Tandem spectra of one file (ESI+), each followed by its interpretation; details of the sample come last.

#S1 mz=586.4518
57.0686 43.4
71.0842 46.8
72.0889 11.3
83.0848 12.5 [C6H11+]
85.1006 61.0 [C6H13+]
89.0598 100.0 [C4H9O2+]
97.0983 9.4
99.1172 9.2 [C7H15+]
131.0722 11.0
133.0863 84.2 [C6H13O3+]
134.0895 12.3
177.1112 37.4 [C8H17O4+]
221.1389 19.3 [C10H21O5+]
371.2267 18.8 [C16H35O9+]
ID: [M+NH4]+ of C29H60O10; a weak lead is CCCCCCCCCCCOCCOCCOCCOCCOCCOCCOCCOCCOCCO or something close to it. Likely class: Organooxygen compounds. Estimated probability 0.59. Elutes at 15.2 min.
Chance of each structure for C29H60O10 [M+NH4]+: CCCCCCCCCCCOCCOCCOCCOCCOCCOCCOCCOCCOCCO: 59% | none of these: 41%

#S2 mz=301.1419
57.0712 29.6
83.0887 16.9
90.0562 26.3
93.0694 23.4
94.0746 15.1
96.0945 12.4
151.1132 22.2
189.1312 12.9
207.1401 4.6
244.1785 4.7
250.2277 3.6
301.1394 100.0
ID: Tentative composition C16H22NaO4+. Elutes at 15.2 min.

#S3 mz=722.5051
57.0691 10.0 [C4H9+]
71.0854 28.6 [C5H11+]
85.1006 15.1 [C6H13+]
87.0434 24.5 [C4H7O2+]
89.0594 79.2 [C4H9O2+]
133.0854 100.0 [C6H13O3+]
165.0920 9.7
177.1131 25.9
247.2035 13.2
255.1591 7.7 [C14H23O4+]
273.2184 7.1
291.2323 25.1 [C19H31O2+]
292.2377 9.0
335.2591 7.1 [C21H35O3+]
ID: [M+NH4]+ of C37H68O12; a weak lead is CCCCCCCCCc1ccc(OCCOCCOCCOCCOCCOCCOCCOCCOCCOCCOCCO)cc1 or something close to it. Likely class: Phenol ethers. Estimated probability 0.52. Elutes at 15.5 min.
Chance of each structure for C37H68O12 [M+NH4]+: CCCCCCCCCc1ccc(OCCOCCOCCOCCOCCOCCOCCOCCOCCOCCOCCO)cc1: 37% | CCCCCCC(C)(C)c1ccc(OCCOCCOCCOCCOCCOCCOCCOCCOCCOCCOCCO)cc1: 11% | CCC(C)CCC(CC)c1ccc(OCCOCCOCCOCCOCCOCCOCCOCCOCCOCCOCCO)cc1: 6% | none of these: 46%

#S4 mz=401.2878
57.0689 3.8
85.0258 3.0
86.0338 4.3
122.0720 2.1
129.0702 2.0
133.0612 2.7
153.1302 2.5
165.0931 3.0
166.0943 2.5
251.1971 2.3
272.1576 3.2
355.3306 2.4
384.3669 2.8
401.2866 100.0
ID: By mass alone: 129.0702 C10H9+. Formula: undetermined. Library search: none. Elutes at 15.2 min.

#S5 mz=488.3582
57.0698 53.9 [C4H9+ (piece *C(C)(C)C)]
89.0590 100.0
121.0642 34.5 [C8H9O+]
133.0863 45.6
165.0895 47.6
177.1112 28.0
209.1160 10.9
210.1135 9.5
233.1860 12.4
277.2164 37.9
278.2162 13.9
359.2044 34.6
360.2084 7.9
471.3298 19.2 [C26H47O7+ (loss of NH3)]
ID: [M+NH4]+ of C26H46O7, probably CC(C)(C)CC(C)(C)c1ccc(OCCOCCOCCOCCOCCOCCO)cc1. Likely class: Benzene and substituted derivatives. Estimated probability 0.74. Elutes at 15.2 min.
Chance of each structure for C26H46O7 [M+NH4]+: CC(C)(C)CC(C)(C)c1ccc(OCCOCCOCCOCCOCCOCCO)cc1: 74% | none of these: 26%

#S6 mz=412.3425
60.0799 23.9 [C3H10N+]
69.0678 2.9
79.0521 2.1
85.0278 100.0 [C4H5O2+]
86.0323 7.2
95.0865 2.2
135.1177 3.0
269.1729 3.8
283.1852 3.2
353.2646 5.4
412.3423 37.8 [C24H46NO4+ (precursor)]
ID: The ion is C24H46NO4+. Likely class: Fatty Acyls. This scan alone may not settle the call. Estimated probability 0.92. Elutes at 15.2 min.

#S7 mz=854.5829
71.0863 21.4 [C5H11+]
85.1016 10.5 [C6H13+]
87.0437 16.8 [C4H7O2+]
89.0599 100.0 [C4H9O2+]
131.0706 14.8 [C6H11O3+]
133.0843 56.7
165.0884 8.6
177.1119 27.3 [C8H17O4+]
211.1330 11.2 [C12H19O3+]
221.1372 8.8
247.2037 11.4
265.1596 8.5 [C19H21O+]
291.2311 23.9 [C19H31O2+]
854.5750 13.7 [C43H84NO15+ (precursor)]
ID: [M+NH4]+ of C43H80O15; a weak lead is CCCCCCCCCc1ccc(OCCOCCOCCOCCOCCOCCOCCOCCOCCOCCOCCOCCOCCOCCO)cc1 or something close to it. Estimated probability 0.52. Elutes at 15.4 min.
Chance of each structure for C43H80O15 [M+NH4]+: CCCCCCCCCc1ccc(OCCOCCOCCOCCOCCOCCOCCOCCOCCOCCOCCOCCOCCOCCO)cc1: 33% | CCC(C)CCC(CC)c1ccc(OCCOCCOCCOCCOCCOCCOCCOCCOCCOCCOCCOCCOCCOCCO)cc1: 6% | CCCCCCC(C)(C)c1ccc(OCCOCCOCCOCCOCCOCCOCCOCCOCCOCCOCCOCCOCCOCCO)cc1: 4% | none of these: 57%

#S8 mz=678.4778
57.0697 11.6 [C4H9+]
71.0849 29.1 [C5H11+]
85.0995 25.1
87.0449 17.3 [C4H7O2+]
89.0593 98.6 [C4H9O2+]
90.0633 14.4
121.0641 12.0 [C8H9O+]
131.0697 8.8 [C6H11O3+]
133.0855 100.0 [C6H13O3+]
134.0882 8.8
165.0901 20.3 [C10H13O2+]
177.1118 46.1 [C8H17O4+]
247.2046 15.9 [C17H27O+]
291.2322 31.5 [C19H31O2+]
ID: [M+NH4]+ of C35H64O11; a weak lead is CC(C)CCCCCCc1ccc(OCCOCCOCCOCCOCCOCCOCCOCCOCCOCCO)cc1 or something close to it. Likely class: Phenol ethers. Estimated probability 0.52. Elutes at 15.5 min.
Chance of each structure for C35H64O11 [M+NH4]+: CCCCCCCCCc1ccc(OCCOCCOCCOCCOCCOCCOCCOCCOCCOCCO)cc1: 29% | CCCCCCC(C)(C)c1ccc(OCCOCCOCCOCCOCCOCCOCCOCCOCCOCCO)cc1: 14% | CC(C)C(C)CC(C)(C)c1ccc(OCCOCCOCCOCCOCCOCCOCCOCCOCCOCCO)cc1: 6% | CC(C)CCCCCCc1ccc(OCCOCCOCCOCCOCCOCCOCCOCCOCCOCCO)cc1: 3% | none of these: 48%

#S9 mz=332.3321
58.0638 18.1
65.0378 1.8
68.0575 3.1
71.0839 2.9
89.0597 2.1
91.0533 50.0 [C7H7+]
92.0562 2.7
107.0833 2.2
176.0263 1.7
240.2692 33.1 [C16H34N+ (loss of C7H8)]
241.2708 4.9
253.2109 2.0
286.2226 3.2
332.3319 100.0 [C23H42N+ (precursor)]
ID: [M]+ of C23H42N; a weak lead is Benzyl-dimethyl-tetradecylammonium, CCCCCCCCCCCCCC[N+](C)(C)Cc1ccccc1 or something close to it. This spectrum alone may not be enough to confirm it. Estimated probability 0.54. Elutes at 15.3 min.
Chance of each structure for C23H42N [M]+: Benzyl-dimethyl-tetradecylammonium, CCCCCCCCCCCCCC[N+](C)(C)Cc1ccccc1: 54% | none of these: 46%

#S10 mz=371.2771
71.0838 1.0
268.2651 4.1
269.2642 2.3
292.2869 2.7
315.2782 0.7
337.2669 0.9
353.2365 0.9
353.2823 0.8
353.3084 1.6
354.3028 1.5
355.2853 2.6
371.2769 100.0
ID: Tentative composition C19H40NaO5+. This ion alone may not settle the call. Elutes at 15.3 min.

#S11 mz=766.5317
71.0860 14.4 [C5H11+]
85.1002 18.2 [C6H13+]
87.0442 20.9 [C4H7O2+]
89.0595 100.0 [C4H9O2+]
133.0860 57.4 [C6H13O3+]
147.0790 8.4
175.0974 15.8
177.1110 25.7 [C8H17O4+]
191.1070 12.0 [C12H15O2+]
221.1414 7.7
247.2068 11.0
291.2319 30.7 [C19H31O2+]
335.2592 12.4 [C21H35O3+]
766.5237 9.2 [C39H76NO13+ (precursor)]
ID: [M+NH4]+ of C39H72O13; a weak lead is CCCCCCCCCc1ccc(OCCOCCOCCOCCOCCOCCOCCOCCOCCOCCOCCOCCO)cc1 or something close to it. Estimated probability 0.52. Elutes at 15.5 min.
Chance of each structure for C39H72O13 [M+NH4]+: CCCCCCCCCc1ccc(OCCOCCOCCOCCOCCOCCOCCOCCOCCOCCOCCOCCO)cc1: 33% | CCCCCCC(C)(C)c1ccc(OCCOCCOCCOCCOCCOCCOCCOCCOCCOCCOCCOCCO)cc1: 4% | none of these: 63%

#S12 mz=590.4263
71.0848 27.1 [C5H11+]
85.1008 19.1 [C6H13+]
89.0590 100.0
121.0643 12.8 [C8H9O+]
131.0683 10.0
133.0865 73.7
165.0908 24.6 [C10H13O2+]
177.1122 33.4
209.1167 12.3 [C12H17O3+]
247.2070 18.2
291.2308 33.1 [C19H31O2+]
292.2328 10.1
573.3999 13.2 [C31H57O9+ (loss of NH3)]
574.3939 9.8 [C30H56NO9+ (loss of CH4)]
ID: [M+NH4]+ of C31H56O9; a weak lead is CCCCCCCCCc1ccc(OCCOCCOCCOCCOCCOCCOCCOCCO)cc1 or something close to it. Likely class: Phenol ethers. Estimated probability 0.52. Elutes at 15.5 min.
Chance of each structure for C31H56O9 [M+NH4]+: CCCCCCCCCc1ccc(OCCOCCOCCOCCOCCOCCOCCOCCO)cc1: 30% | CCCCCCC(C)(C)c1ccc(OCCOCCOCCOCCOCCOCCOCCOCCO)cc1: 20% | none of these: 50%

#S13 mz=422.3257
57.0693 39.2 [C4H9+]
60.0797 30.9
69.0683 17.2
71.0858 36.4 [C5H11+]
83.0885 17.1
85.0276 100.0 [C4H5O2+]
85.1003 31.8 [C6H13+]
89.0593 85.4
95.0848 22.8 [C7H11+]
133.0854 39.1
177.1108 16.7
239.1510 27.5 [C13H21NO3+•]
363.2493 51.2
365.2674 17.9 [C22H37O4+ (loss of C3H7N)]
ID: Tentative composition C25H44NO4+. This scan alone may not settle the call. Estimated probability 0.89. Elutes at 15.5 min.

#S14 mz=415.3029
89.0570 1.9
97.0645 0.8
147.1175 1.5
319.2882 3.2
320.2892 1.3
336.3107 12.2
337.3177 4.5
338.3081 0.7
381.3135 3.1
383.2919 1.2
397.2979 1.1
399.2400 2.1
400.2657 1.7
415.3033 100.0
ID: Neutral losses: H2S to 381.3135. By mass alone: 97.0645 C6H9O+. Formula: undetermined. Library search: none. Elutes at 15.3 min.

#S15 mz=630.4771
57.0695 27.8 [C4H9+]
71.0851 39.5 [C5H11+]
83.0828 23.4
85.1008 63.7 [C6H13+]
89.0595 93.7 [C4H9O2+]
97.0988 9.5
99.1186 21.3
131.0721 13.4
132.0755 12.5
133.0852 100.0 [C6H13O3+]
177.1112 39.9 [C8H17O4+]
221.1329 12.1 [C17H17+]
415.2525 11.1 [C18H39O10+]
630.4755 9.6 [C31H68NO11+ (precursor)]
ID: [M+NH4]+ of C31H64O11; a weak lead is CCCCCCCCCCCOCCOCCOCCOCCOCCOCCOCCOCCOCCOCCO or something close to it. Estimated probability 0.57. Elutes at 15.2 min.
Chance of each structure for C31H64O11 [M+NH4]+: CCCCCCCCCCCOCCOCCOCCOCCOCCOCCOCCOCCOCCOCCO: 57% | none of these: 43%

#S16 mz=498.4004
57.0698 24.5 [C4H9+]
62.0598 14.1
71.0850 33.7 [C5H11+]
83.0852 24.2 [C6H11+]
85.1005 38.0 [C6H13+]
89.0594 52.9 [C4H9O2+]
95.0847 10.7 [C7H11+]
119.0841 23.0
129.0553 11.0 [C6H9O3+]
133.0870 30.0
133.1008 14.2 [C10H13+]
177.1111 15.6 [C8H17O4+]
203.1798 14.1 [C15H23+]
361.2722 100.0
ID: C25H56NO8+; most likely C25H52O8 as [M+NH4]+. No structure assigned. This scan alone may not settle the call. Estimated probability 0.88. Elutes at 15.3 min.
Chance of each structure for C25H52O8 [M+NH4]+: CCCCOCC(C)OCC(C)OCC(C)OCC(C)OCC(C)OCC(C)OCC(C)O: 12% | none of these: 88%

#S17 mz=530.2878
57.0328 19.5 [C3H5O+]
57.0697 8.8 [C4H9+]
69.0704 12.0 [C5H9+]
91.0524 16.6
95.0851 17.3 [C7H11+]
103.0391 100.0 [C4H7O3+]
105.0676 7.1
122.0701 31.3
123.0723 7.2
157.0477 10.1
157.0993 7.1
203.1797 15.1 [C15H23+]
389.2685 25.9 [C24H37O4+]
390.2688 9.2
ID: Tentative composition C26H45NO8P+. Estimated probability 0.59. Elutes at 15.4 min.

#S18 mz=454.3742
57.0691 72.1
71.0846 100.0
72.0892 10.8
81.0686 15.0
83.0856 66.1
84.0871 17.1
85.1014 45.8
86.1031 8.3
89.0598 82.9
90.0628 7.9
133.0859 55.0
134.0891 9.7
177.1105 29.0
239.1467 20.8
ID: By mass alone: 133.0859 C6H13O3+, 89.0598 C4H9O2+, 85.1014 C6H13+, 83.0856 C6H11+, 57.0691 C4H9+. Formula: undetermined. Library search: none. Elutes at 15.3 min.

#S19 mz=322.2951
57.0692 61.9 [C4H9+]
58.0718 8.8
71.0846 100.0 [C5H11+]
83.0856 17.2 [C6H11+]
84.0897 4.9
85.1006 92.3 [C6H13+]
89.0603 8.2
90.0558 4.4
99.1131 9.4
107.0684 7.3
109.0998 8.4
110.1021 5.4
135.1137 6.5
184.1079 4.4
ID: Tentative composition C17H40NO4+. This ion alone may not settle the call. Estimated probability 0.57. Elutes at 15.4 min.

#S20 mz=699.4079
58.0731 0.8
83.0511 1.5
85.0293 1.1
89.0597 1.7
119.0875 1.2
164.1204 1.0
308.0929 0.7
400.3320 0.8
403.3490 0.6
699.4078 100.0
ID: Tentative composition C35H64KO11+. This ion alone may not settle the call. Elutes at 15.5 min.

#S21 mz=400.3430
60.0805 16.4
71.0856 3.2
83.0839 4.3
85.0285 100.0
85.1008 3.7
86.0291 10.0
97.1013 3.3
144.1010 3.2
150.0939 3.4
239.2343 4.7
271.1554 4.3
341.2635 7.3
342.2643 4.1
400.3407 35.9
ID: Formula candidates: C23H46NO4+, score 0.68. Assuming C23H46NO4+: fragments: 342.2643 C19H36NO4+, 85.0285 C4H5O2+, 60.0805 C3H10N+. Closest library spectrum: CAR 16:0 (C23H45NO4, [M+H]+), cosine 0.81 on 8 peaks; too weak to name it. Elutes at 15.3 min.

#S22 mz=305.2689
57.0699 100.0 [C4H9+]
67.0542 26.3 [C5H7+]
71.0849 72.4 [C5H11+]
81.0677 37.7
83.0860 26.8 [C6H11+]
85.1028 45.9
89.0571 15.0
93.0694 15.5 [C7H9+]
95.0834 14.4
97.1022 12.2
105.0715 12.8
107.0887 13.3
132.0773 16.7
162.0211 14.2
ID: C17H37O4+; most likely C17H36O4 as [M+H]+. No structure assigned. Estimated probability 0.72. Elutes at 15.4 min.

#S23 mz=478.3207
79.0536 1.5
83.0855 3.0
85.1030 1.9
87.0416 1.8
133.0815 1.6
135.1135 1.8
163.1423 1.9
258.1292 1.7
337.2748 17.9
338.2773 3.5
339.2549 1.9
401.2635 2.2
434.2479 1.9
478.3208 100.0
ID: By mass alone: 83.0855 C6H11+, 79.0536 C6H7+. Formula: undetermined. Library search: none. Elutes at 15.5 min.

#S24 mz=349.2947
57.0698 98.7 [C4H9+]
71.0847 66.4 [C5H11+]
72.0888 13.0
73.0459 10.2
83.0881 20.8
85.1007 100.0 [C6H13+]
89.0584 28.5
91.0266 17.5
97.0987 9.6
132.0070 11.8
133.0852 15.4
135.1138 9.1
149.1353 8.0
311.1201 7.1
ID: Tentative composition C19H41O5+. This ion alone may not settle the call. Estimated probability 0.52. Elutes at 15.3 min.

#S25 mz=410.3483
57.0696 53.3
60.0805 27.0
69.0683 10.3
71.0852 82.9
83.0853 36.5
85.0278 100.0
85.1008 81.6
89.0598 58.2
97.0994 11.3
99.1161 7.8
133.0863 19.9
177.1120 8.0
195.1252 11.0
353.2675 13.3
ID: By mass alone: 133.0863 C6H13O3+, 99.1161 C7H15+, 89.0598 C4H9O2+, 85.1008 C6H13+, 85.0278 C4H5O2+, 83.0853 C6H11+, 71.0852 C5H11+, 60.0805 C3H10N+, 57.0696 C4H9+. Formula: undetermined. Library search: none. Elutes at 15.3 min.

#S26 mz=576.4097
57.0697 24.0 [C4H9+]
87.0446 8.2 [C4H7O2+]
89.0599 100.0 [C4H9O2+]
90.0629 7.0
121.0627 5.7
133.0861 70.5 [C6H13O3+]
165.0924 13.7
177.1115 19.8 [C8H17O4+]
211.1297 6.3
233.1910 11.4
277.2168 23.3 [C18H29O2+]
278.2202 8.6
321.2425 8.6
559.3824 8.4 [C30H55O9+ (loss of NH3)]
ID: Tentatively Anapoe-X-114, CC(C)(C)CC(C)(C)c1ccc(OCCOCCOCCOCCOCCOCCOCCOCCO)cc1 (C30H54O9, [M+NH4]+). Estimated probability 0.50. Elutes at 15.1 min.
Chance of each structure for C30H54O9 [M+NH4]+: Anapoe-X-114, CC(C)(C)CC(C)(C)c1ccc(OCCOCCOCCOCCOCCOCCOCCOCCO)cc1: 50% | CCCCCCCCc1ccc(OCCOCCOCCOCCOCCOCCOCCOCCO)cc1: 11% | none of these: 39%

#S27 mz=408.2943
57.0699 70.3 [C4H9+]
69.0696 38.1 [C5H9+]
71.0853 94.3 [C5H11+]
81.0698 95.0 [C6H9+]
83.0857 49.7 [C6H11+]
85.1008 100.0 [C6H13+]
89.0597 52.4
95.0850 40.0 [C7H11+]
109.1008 35.1 [C8H13+]
121.1008 25.9 [C9H13+]
123.1173 25.9 [C9H15+]
133.0851 26.0
136.0420 60.5 [C4H10NO2S+]
149.1326 29.2 [C11H17+]
ID: Tentative composition C24H42NO2S+. Estimated probability 0.65. Elutes at 15.4 min.
Chance of each structure for C24H41NO2S [M+H]+: COC(=O)C(CS)NCC=C(C)CCC=C(C)CCC=C(C)CCC=C(C)C: 7% | COCCNC(=S)OCC=C(C)CCC=C(C)CCC=C(C)CCC=C(C)C: 6% | COC(=O)C(N)CSCC=C(C)CCC=C(C)CCC=C(C)CCC=C(C)C: 4% | none of these: 83%

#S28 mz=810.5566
71.0848 31.0 [C5H11+]
85.1014 13.3 [C6H13+]
87.0444 32.2 [C4H7O2+]
89.0595 94.6 [C4H9O2+]
90.0606 10.5
131.0699 13.3 [C6H11O3+]
133.0858 100.0 [C6H13O3+]
175.0960 14.8 [C8H15O4+]
177.1123 43.8 [C8H17O4+]
178.1122 15.8
184.0712 13.1
221.1357 11.8
247.2066 20.9
291.2306 19.4 [C19H31O2+]
ID: [M+NH4]+ of C41H76O14; a weak lead is CCCCCCCCCc1ccc(OCCOCCOCCOCCOCCOCCOCCOCCOCCOCCOCCOCCOCCO)cc1 or something close to it. Estimated probability 0.52. Elutes at 15.4 min.
Chance of each structure for C41H76O14 [M+NH4]+: CCCCCCCCCc1ccc(OCCOCCOCCOCCOCCOCCOCCOCCOCCOCCOCCOCCOCCO)cc1: 23% | CCCCCCC(C)(C)c1ccc(OCCOCCOCCOCCOCCOCCOCCOCCOCCOCCOCCOCCOCCO)cc1: 5% | CCC(C)CCC(CC)c1ccc(OCCOCCOCCOCCOCCOCCOCCOCCOCCOCCOCCOCCOCCO)cc1: 5% | CCCCCC(C)(CC)c1ccc(OCCOCCOCCOCCOCCOCCOCCOCCOCCOCCOCCOCCOCCO)cc1: 3% | none of these: 64%

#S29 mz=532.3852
57.0692 57.8 [C4H9+ (piece *C(C)(C)C)]
71.0860 9.2 [C5H11+ (piece *CC(C)(C)C)]
87.0443 9.2 [C4H7O2+]
89.0594 100.0
121.0659 19.2
133.0851 67.1
134.0890 12.0
165.0919 41.0
177.1097 26.7
233.1911 17.8
277.2145 25.9
278.2202 9.2
403.2316 21.7 [C20H35O8+ (piece *c1ccc(OCCOCCOCCOCCOCCOCCOCCO)cc1)]
515.3540 13.4
ID: [M+NH4]+ of C28H50O8, probably CC(C)(C)CC(C)(C)c1ccc(OCCOCCOCCOCCOCCOCCOCCO)cc1. Likely class: Benzene and substituted derivatives. This scan alone may not settle the call. Estimated probability 0.74. Elutes at 15.2 min.
Chance of each structure for C28H50O8 [M+NH4]+: CC(C)(C)CC(C)(C)c1ccc(OCCOCCOCCOCCOCCOCCOCCO)cc1: 74% | none of these: 26%

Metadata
Instrument: 6545 Q-TOF LC/MS
Preparation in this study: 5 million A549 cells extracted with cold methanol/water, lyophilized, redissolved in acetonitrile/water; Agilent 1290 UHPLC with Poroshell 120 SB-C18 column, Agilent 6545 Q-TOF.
Run type: pooled QC
Dataset: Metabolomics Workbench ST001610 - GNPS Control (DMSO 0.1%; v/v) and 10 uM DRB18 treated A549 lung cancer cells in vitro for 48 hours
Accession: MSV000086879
